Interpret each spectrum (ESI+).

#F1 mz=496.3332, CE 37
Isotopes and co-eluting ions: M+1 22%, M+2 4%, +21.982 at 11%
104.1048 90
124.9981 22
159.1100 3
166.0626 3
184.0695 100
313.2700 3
Tentative composition C24H51NO7P+. Another ion of the same compound would help confirm this. Elutes at 14.2 min.

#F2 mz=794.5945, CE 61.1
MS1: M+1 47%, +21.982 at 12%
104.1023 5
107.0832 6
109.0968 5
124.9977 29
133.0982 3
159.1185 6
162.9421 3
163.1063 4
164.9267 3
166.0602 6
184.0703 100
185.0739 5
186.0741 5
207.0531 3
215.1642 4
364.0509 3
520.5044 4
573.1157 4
Composition C46H85NO7P+; not identified further. A better scan would help confirm this. Elutes at 14.3 min.

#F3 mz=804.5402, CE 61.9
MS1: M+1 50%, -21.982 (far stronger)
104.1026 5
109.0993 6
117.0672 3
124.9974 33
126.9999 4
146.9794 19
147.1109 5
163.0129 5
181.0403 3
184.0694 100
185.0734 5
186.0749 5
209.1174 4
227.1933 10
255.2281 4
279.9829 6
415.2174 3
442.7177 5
Tentative composition C44H80NNaO8P+. Another ion of the same compound would help confirm this. (p = 0.51). Elutes at 14.4 min.

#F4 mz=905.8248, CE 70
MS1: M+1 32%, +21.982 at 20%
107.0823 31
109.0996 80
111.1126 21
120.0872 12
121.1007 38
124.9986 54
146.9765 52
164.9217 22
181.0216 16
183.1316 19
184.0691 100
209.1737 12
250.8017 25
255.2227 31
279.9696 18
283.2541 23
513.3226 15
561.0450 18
Tentative composition C57H110NO6+. What was isolated is the M+1 isotope of that ion. Elutes at 14.7 min.

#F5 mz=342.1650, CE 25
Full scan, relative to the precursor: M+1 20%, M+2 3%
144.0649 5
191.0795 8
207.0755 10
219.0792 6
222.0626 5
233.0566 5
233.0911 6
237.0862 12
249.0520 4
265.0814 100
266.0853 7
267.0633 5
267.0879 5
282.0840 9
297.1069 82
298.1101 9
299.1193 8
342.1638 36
Mass differences fit C2H7N to 297.1069. Candidate ion formulas, none certain: C13H29NO7P+, score 0.39. Elutes at 14.8 min.

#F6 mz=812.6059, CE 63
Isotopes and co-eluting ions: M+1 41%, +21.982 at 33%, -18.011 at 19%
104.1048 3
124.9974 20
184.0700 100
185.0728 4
Tentative composition C46H85NO8P+. What was isolated is the M+2 isotope of that ion. Elutes at 14.8 min.

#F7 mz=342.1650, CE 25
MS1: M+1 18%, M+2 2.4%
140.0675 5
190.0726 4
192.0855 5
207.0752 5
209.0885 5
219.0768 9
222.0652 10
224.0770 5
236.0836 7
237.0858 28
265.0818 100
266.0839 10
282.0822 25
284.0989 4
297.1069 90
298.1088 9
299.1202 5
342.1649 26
Mass differences fit C2H7N to 297.1069. Elutes at 15.2 min.

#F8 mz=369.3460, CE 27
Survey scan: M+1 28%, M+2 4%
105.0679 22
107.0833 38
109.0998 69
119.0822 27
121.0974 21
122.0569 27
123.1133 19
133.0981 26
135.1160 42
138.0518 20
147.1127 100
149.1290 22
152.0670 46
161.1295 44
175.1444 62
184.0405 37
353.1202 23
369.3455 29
Low-mass fragments fit 135.1160 C10H15+, 109.0998 C8H13+. Elutes at 15.4 min.

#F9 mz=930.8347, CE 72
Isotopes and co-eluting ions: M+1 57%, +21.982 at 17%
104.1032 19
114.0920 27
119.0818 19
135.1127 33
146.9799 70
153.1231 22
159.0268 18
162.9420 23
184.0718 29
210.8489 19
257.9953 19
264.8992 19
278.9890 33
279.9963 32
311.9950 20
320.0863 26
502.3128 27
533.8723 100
Tentative composition C59H110NO6+. What was isolated is the M+2 isotope of that ion. Elutes at 15.7 min.

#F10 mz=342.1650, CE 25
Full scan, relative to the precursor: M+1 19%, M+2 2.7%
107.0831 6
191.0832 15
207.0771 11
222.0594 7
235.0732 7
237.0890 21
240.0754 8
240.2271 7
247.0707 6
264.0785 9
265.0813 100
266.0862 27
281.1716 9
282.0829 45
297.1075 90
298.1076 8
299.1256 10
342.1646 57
Mass differences fit C2H7N to 297.1075. Candidate ion formulas, none certain: C13H29NO7P+, score 0.50. Elutes at 15.8 min.

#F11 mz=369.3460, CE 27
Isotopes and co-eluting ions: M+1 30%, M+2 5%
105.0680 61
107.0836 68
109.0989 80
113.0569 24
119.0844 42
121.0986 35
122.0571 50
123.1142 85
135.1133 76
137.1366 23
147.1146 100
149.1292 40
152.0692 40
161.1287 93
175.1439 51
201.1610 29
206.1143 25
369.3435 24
Low-mass fragments fit 119.0844 C9H11+. Elutes at 15.8 min.

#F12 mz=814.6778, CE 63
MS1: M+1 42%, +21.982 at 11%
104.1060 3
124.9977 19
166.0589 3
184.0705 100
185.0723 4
Tentative composition C47H94N2O6P+. What was isolated is the M+1 isotope of that ion. Elutes at 16.1 min.

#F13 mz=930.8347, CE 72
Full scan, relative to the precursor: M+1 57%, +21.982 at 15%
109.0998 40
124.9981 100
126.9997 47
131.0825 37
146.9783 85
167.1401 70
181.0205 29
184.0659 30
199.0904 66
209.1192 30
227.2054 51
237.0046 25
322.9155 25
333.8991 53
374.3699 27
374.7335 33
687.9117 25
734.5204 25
Tentative composition C59H110NO6+. What was isolated is the M+2 isotope of that ion. Elutes at 16.1 min.

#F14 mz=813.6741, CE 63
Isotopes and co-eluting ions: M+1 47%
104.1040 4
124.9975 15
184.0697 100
Composition C47H94N2O6P+; not identified further. A better scan would help confirm this. Elutes at 16.2 min.

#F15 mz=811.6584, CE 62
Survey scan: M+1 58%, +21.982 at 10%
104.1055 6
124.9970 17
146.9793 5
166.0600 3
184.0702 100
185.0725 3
Tentative composition C47H92N2O6P+. Elutes at 16.3 min.

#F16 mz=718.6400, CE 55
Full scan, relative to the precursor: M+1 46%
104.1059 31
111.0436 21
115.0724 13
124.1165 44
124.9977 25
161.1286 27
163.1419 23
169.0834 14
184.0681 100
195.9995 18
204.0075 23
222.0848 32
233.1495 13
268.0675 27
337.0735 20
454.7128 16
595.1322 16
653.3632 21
Low-mass fragments fit 163.1419 C7H19N2O2+, 111.0436 C6H7O2+, 104.1059 C5H14NO+. Elutes at 16.5 min.

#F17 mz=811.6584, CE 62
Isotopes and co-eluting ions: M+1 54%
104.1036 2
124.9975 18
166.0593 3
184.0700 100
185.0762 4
Tentative composition C47H92N2O6P+. Elutes at 16.7 min.

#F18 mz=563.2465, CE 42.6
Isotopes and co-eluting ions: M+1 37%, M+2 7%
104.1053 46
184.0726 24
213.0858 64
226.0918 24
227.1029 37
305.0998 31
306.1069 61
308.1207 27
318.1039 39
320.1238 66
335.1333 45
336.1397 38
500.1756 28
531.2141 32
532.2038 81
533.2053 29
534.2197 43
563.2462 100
Mass differences fit CH5N to 532.2038. Low-mass fragments fit 104.1053 C5H14NO+. Candidate ion formulas, none certain: C30H35N4O7+, score 0.15. Elutes at 16.8 min.

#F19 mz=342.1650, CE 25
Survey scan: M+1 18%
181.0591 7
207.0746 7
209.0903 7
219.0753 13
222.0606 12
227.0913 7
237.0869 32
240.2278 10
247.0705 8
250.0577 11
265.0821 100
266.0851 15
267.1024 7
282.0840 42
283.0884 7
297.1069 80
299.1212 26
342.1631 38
Mass differences fit C2H7N to 297.1069. Elutes at 17.0 min.

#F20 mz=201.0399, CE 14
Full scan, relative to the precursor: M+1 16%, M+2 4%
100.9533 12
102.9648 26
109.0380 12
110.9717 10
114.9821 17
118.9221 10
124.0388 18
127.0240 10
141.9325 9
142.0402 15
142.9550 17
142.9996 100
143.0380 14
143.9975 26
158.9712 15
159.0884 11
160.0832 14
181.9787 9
Low-mass fragments fit 124.0388 C6H6NO2+, 109.0380 C5H5N2O+. Elutes at 19.9 min.

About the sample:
Sample origin: Homo sapiens
Mass spectrometer: Agilent 6550 QTOF
Clinical group: unexplained infertility
Method: RPLC positive mode
Material: follicular fluid
This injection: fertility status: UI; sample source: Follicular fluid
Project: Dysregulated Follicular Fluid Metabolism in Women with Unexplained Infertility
